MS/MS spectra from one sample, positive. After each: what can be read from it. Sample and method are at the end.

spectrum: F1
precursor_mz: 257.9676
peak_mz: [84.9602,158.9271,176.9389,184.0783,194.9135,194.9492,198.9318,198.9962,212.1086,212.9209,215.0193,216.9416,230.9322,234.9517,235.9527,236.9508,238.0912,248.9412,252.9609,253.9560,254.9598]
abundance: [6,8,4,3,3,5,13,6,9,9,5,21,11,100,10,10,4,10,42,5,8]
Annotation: Likely inorganic or metal-containing ion. Confidence 0.80. Retention 2.3 min.

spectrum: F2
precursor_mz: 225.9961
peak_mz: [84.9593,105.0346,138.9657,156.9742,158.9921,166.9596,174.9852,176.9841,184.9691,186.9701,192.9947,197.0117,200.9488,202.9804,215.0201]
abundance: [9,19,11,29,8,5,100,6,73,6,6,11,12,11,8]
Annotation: Likely inorganic or metal-containing ion. Confidence 0.80. Retention 1.9 min.

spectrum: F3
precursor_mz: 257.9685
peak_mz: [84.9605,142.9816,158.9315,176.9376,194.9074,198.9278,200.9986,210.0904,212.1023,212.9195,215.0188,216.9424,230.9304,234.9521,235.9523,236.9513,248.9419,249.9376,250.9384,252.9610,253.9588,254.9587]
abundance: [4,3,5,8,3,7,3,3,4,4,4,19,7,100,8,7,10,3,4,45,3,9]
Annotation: Likely inorganic or metal-containing ion. Confidence 0.80. Retention 2.4 min.

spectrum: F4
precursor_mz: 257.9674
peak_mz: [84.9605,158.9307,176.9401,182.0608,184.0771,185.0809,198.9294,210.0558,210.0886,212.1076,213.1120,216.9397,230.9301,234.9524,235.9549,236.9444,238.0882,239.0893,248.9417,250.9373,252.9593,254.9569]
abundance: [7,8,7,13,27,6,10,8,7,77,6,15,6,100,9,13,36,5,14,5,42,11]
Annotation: Likely inorganic or metal-containing ion. A better scan would help confirm this. Confidence 0.73. Retention 2.2 min.

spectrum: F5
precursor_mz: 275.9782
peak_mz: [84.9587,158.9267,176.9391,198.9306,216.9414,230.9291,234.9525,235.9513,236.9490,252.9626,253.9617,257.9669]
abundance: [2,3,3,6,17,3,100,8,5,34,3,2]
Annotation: Likely inorganic or metal-containing ion. Confidence 0.80. Retention 2.3 min.

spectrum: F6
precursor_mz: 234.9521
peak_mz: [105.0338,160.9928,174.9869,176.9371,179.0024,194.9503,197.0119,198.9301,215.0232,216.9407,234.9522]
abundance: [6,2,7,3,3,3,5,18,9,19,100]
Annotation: Reads as iron adduct ion (FeC9H7O2S+). Confidence 0.65. Retention 2.1 min.

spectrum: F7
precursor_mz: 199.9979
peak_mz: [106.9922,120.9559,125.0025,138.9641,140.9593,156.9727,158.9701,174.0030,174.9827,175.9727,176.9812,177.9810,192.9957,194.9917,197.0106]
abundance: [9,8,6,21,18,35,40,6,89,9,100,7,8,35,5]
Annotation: Likely inorganic or metal-containing ion. Confidence 0.80. Retention 2.3 min.

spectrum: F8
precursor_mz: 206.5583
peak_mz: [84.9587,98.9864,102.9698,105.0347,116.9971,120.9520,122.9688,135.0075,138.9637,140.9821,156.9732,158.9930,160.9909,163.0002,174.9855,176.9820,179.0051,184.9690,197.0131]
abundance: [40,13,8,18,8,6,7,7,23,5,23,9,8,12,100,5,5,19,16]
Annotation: Likely inorganic or metal-containing ion. Confidence 0.80. Retention 2.3 min.

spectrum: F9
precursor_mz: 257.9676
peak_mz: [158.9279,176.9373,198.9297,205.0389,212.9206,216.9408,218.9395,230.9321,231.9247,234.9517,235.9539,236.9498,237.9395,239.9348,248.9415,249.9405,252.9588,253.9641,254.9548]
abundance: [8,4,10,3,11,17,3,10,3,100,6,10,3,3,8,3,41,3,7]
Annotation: Likely inorganic or metal-containing ion. Confidence 0.80. Retention 1.8 min.

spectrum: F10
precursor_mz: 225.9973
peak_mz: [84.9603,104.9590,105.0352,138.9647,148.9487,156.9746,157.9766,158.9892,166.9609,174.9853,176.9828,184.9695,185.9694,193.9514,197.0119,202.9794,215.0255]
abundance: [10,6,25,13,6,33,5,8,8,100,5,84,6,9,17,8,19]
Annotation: Likely inorganic or metal-containing ion. Confidence 0.80. Retention 1.8 min.

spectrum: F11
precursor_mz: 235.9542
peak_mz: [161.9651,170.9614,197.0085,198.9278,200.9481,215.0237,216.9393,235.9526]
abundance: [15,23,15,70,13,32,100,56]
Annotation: Likely inorganic or metal-containing ion. A better scan would help confirm this. Confidence 0.75. Retention 2.3 min.

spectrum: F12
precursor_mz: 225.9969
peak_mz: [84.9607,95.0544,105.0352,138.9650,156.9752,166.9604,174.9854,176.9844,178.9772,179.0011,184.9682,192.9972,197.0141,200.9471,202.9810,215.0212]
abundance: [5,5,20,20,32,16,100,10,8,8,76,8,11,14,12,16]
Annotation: Likely inorganic or metal-containing ion. Confidence 0.80. Retention 2.4 min.

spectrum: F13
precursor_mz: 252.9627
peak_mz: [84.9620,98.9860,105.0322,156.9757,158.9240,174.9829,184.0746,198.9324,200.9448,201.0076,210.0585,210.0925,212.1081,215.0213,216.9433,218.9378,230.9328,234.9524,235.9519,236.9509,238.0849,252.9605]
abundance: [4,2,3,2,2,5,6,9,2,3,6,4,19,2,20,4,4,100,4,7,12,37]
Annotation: Likely inorganic or metal-containing ion. Confidence 0.80. Retention 2.2 min.

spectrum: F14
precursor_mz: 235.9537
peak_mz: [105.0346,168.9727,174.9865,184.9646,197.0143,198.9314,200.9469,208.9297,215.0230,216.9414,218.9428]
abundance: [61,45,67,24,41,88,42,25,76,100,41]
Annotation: Likely inorganic or metal-containing ion. Confidence 0.80. Retention 2.4 min.

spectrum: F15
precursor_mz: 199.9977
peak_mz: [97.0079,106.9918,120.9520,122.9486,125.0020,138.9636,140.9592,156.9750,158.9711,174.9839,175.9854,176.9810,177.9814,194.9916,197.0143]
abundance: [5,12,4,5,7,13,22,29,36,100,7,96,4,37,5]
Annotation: Likely inorganic or metal-containing ion. Confidence 0.80. Retention 1.8 min.

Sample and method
MS platform: impact
Run details: extract: methanol-water (1:1); method: C18 reverse phase, positive ESI, Bruker Maxis Impact; run type: standard
Title: SEED Grants - - Fecal
Keywords: GNPS, SEED Grants, Metabolomics, Fecal
